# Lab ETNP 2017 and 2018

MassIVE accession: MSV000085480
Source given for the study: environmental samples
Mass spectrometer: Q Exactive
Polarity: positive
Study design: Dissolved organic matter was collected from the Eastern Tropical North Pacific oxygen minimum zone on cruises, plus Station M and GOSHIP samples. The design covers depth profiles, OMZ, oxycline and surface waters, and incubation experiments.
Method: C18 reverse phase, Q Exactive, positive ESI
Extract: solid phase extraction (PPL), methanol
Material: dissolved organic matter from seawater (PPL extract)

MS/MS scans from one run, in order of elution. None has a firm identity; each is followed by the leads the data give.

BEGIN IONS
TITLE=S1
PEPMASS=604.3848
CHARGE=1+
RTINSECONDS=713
87.0441 34 C4H7O2+
121.0647 19 C8H9O+
163.0756 15 C10H11O2+
177.1274 100 C12H17O+
207.1016 55 C12H15O3+
219.1384 7 C14H19O2+
263.1640 56 C16H23O3+
572.4149 3
END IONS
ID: Likely Cc1cc(CCC(=O)OCCOCCOCCOC(=O)CCc2cc(C)c(O)c(C(C)(C)C)c2)cc(C(C)(C)C)c1O (C34H50O8, [M+NH4]+). Likely class: Benzene and substituted derivatives.
Chance of each structure for C34H50O8 [M+NH4]+: 85% Cc1cc(CCC(=O)OCCOCCOCCOC(=O)CCc2cc(C)c(O)c(C(C)(C)C)c2)cc(C(C)(C)C)c1O; 15% not listed

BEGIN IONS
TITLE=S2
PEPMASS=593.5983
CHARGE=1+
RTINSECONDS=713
309.3257 32 C20H41N2+
310.3099 100 C20H40NO+
327.3369 20 C20H43N2O+
593.5972 7 precursor
END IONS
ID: [M+H]+ of C38H76N2O2; probably CCCCCCCCCCCCCCCCCC(=O)NCCNC(=O)CCCCCCCCCCCCCCCCC or a near isomer. Likely class: Fatty Acyls.
Chance of each structure for C38H76N2O2 [M+H]+: 75% CCCCCCCCCCCCCCCCCC(=O)NCCNC(=O)CCCCCCCCCCCCCCCCC; 25% not listed

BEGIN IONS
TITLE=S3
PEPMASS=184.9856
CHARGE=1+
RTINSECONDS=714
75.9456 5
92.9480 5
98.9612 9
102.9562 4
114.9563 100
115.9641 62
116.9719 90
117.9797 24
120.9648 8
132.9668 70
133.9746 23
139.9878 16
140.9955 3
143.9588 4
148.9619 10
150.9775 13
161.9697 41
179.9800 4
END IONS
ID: Likely inorganic or metal-containing ion.

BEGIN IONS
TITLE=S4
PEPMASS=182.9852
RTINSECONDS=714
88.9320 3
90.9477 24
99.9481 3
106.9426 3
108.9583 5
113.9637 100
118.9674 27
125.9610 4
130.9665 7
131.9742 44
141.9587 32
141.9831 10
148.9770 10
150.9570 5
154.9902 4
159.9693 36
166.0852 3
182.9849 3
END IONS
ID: Reads as iron adduct ion (FeC5H7N2O2+).

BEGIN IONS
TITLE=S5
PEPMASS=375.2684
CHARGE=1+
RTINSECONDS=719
81.0701 13 C6H9+
95.0855 15 C7H11+
107.0853 10 C8H11+
109.1010 6 C8H13+
121.1010 10 C9H13+
149.1327 18 C11H17+
173.0965 22 C12H13O+
207.1168 5 C16H15+
211.1116 5 C15H15O+
223.1114 11 C16H15O+
225.1276 43 C16H17O+
227.1432 18 C16H19O+
237.1278 16 C17H17O+
249.1273 5 C18H17O+
263.1428 12 C19H19O+
265.1581 10 C19H21O+
277.1598 5
375.2682 100 precursor
END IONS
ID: Best ion formula, uncertain: C27H35O+.

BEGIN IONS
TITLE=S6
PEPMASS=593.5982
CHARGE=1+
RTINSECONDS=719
309.3257 31 C20H41N2+
310.3098 100 C20H40NO+
327.3368 21 C20H43N2O+
593.5983 9 precursor
END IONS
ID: [M+H]+ of C38H76N2O2; probably CCCCCCCCCCCCCCCCCC(=O)NCCNC(=O)CCCCCCCCCCCCCCCCC or a near isomer. Likely class: Fatty Acyls.
Chance of each structure for C38H76N2O2 [M+H]+: 75% CCCCCCCCCCCCCCCCCC(=O)NCCNC(=O)CCCCCCCCCCCCCCCCC; 25% not listed

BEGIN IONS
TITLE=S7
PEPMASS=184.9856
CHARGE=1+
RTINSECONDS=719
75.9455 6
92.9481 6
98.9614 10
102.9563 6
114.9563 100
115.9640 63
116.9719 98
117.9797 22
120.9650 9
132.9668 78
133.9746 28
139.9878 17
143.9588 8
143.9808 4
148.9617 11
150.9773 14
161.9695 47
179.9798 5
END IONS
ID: Likely inorganic or metal-containing ion.

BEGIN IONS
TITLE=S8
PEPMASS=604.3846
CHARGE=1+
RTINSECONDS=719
87.0441 35 C4H7O2+
121.0649 21 C8H9O+
163.0753 13 C10H11O2+
177.1274 100 C12H17O+
207.1015 52 C12H15O3+
219.1379 9 C14H19O2+
263.1641 65 C16H23O3+
572.4156 2
END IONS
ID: Likely Cc1cc(CCC(=O)OCCOCCOCCOC(=O)CCc2cc(C)c(O)c(C(C)(C)C)c2)cc(C(C)(C)C)c1O (C34H50O8, [M+NH4]+). Likely class: Benzene and substituted derivatives.
Chance of each structure for C34H50O8 [M+NH4]+: 85% Cc1cc(CCC(=O)OCCOCCOCCOC(=O)CCc2cc(C)c(O)c(C(C)(C)C)c2)cc(C(C)(C)C)c1O; 15% not listed

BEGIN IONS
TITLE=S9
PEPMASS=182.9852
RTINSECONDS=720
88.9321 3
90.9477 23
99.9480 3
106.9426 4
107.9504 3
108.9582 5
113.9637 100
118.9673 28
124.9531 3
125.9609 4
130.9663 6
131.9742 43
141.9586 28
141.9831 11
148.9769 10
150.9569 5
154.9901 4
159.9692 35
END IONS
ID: Reads as iron adduct ion (FeC5H7N2O2+).

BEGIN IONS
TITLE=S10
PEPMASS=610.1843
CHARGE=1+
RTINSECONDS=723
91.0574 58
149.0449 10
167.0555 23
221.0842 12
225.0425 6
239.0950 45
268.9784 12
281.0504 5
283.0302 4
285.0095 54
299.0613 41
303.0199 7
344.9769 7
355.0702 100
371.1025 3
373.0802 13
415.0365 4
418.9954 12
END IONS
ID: Likely siloxane background ion.

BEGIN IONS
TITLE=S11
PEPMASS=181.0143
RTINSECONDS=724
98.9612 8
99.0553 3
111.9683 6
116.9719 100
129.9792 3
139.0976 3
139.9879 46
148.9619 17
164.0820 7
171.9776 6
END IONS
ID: Likely inorganic or metal-containing ion.

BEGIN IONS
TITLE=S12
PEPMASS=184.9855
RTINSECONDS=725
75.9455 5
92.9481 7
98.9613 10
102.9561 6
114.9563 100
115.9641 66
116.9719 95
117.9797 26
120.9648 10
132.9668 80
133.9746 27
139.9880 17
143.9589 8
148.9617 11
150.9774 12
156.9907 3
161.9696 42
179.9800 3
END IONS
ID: Likely inorganic or metal-containing ion.

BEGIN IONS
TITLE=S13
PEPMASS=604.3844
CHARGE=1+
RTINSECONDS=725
87.0442 34 C4H7O2+
121.0649 20 C8H9O+
163.0755 13 C10H11O2+
177.1274 100 C12H17O+
207.1017 58 C12H15O3+
219.1380 5 C14H19O2+
263.1642 60 C16H23O3+
572.4166 2
END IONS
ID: Likely Cc1cc(CCC(=O)OCCOCCOCCOC(=O)CCc2cc(C)c(O)c(C(C)(C)C)c2)cc(C(C)(C)C)c1O (C34H50O8, [M+NH4]+). Likely class: Benzene and substituted derivatives.
Chance of each structure for C34H50O8 [M+NH4]+: 85% Cc1cc(CCC(=O)OCCOCCOCCOC(=O)CCc2cc(C)c(O)c(C(C)(C)C)c2)cc(C(C)(C)C)c1O; 15% not listed

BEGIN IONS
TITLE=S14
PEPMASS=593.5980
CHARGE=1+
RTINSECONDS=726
309.3259 33 C20H41N2+
310.3100 100 C20H40NO+
327.3367 19 C20H43N2O+
593.5953 5 precursor
END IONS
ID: [M+H]+ of C38H76N2O2; probably CCCCCCCCCCCCCCCCCC(=O)NCCNC(=O)CCCCCCCCCCCCCCCCC or a near isomer. Likely class: Fatty Acyls.
Chance of each structure for C38H76N2O2 [M+H]+: 75% CCCCCCCCCCCCCCCCCC(=O)NCCNC(=O)CCCCCCCCCCCCCCCCC; 25% not listed

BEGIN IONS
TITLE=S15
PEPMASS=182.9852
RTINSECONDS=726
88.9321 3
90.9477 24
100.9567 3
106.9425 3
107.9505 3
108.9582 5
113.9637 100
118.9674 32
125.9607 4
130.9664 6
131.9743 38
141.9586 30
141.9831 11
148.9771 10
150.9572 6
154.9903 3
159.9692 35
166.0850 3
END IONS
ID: Reads as iron adduct ion (FeC5H7N2O2+).

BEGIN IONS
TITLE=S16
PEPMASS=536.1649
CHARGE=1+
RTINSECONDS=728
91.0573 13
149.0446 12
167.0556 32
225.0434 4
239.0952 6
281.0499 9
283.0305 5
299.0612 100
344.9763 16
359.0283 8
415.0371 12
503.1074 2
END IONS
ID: Likely siloxane background ion.

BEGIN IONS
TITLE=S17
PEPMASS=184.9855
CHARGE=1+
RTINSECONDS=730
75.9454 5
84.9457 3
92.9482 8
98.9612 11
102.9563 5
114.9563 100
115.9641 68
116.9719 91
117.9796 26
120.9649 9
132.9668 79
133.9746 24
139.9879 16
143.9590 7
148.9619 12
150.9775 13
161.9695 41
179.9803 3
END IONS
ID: Likely inorganic or metal-containing ion.

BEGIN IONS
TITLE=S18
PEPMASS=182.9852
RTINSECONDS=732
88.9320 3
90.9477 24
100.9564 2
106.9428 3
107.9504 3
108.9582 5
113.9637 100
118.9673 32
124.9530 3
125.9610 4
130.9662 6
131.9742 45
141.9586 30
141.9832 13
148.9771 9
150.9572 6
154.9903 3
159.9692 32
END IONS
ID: Reads as iron adduct ion (FeC5H7N2O2+).

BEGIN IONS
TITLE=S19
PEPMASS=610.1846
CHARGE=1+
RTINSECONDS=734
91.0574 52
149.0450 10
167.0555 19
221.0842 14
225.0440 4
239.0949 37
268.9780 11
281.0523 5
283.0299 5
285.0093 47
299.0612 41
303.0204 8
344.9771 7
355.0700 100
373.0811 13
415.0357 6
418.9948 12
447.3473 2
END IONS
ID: Likely siloxane background ion.

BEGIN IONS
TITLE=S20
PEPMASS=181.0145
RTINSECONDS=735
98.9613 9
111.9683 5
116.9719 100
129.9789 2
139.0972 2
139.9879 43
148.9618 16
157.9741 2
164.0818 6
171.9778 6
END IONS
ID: Likely inorganic or metal-containing ion.

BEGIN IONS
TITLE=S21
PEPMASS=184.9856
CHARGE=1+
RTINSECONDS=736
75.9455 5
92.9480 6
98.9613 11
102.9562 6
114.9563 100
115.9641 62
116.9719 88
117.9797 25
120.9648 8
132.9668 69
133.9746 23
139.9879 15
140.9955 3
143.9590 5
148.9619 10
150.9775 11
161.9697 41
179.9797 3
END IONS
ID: Likely inorganic or metal-containing ion.

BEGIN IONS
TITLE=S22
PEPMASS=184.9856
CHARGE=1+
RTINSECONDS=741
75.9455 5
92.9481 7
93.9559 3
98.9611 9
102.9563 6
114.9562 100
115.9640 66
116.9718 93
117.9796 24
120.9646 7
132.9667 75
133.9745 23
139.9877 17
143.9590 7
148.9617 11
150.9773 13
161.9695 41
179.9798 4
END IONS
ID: Likely inorganic or metal-containing ion.

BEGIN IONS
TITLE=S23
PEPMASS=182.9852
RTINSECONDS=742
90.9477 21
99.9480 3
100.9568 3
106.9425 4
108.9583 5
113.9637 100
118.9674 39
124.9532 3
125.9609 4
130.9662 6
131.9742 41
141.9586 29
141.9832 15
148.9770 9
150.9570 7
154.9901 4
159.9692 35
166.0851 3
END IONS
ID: Reads as iron adduct ion (FeC5H7N2O2+).

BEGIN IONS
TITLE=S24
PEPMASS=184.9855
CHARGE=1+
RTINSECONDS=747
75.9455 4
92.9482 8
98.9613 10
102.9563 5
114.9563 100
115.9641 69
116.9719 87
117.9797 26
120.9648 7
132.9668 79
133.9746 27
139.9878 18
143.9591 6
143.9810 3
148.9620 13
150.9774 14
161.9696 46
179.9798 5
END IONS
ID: Likely inorganic or metal-containing ion.

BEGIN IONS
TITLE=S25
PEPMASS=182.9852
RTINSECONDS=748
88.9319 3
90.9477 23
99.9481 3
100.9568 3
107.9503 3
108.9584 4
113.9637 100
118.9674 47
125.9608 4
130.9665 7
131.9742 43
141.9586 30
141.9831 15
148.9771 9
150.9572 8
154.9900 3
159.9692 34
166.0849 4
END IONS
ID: Reads as iron adduct ion (FeC5H7N2O2+).
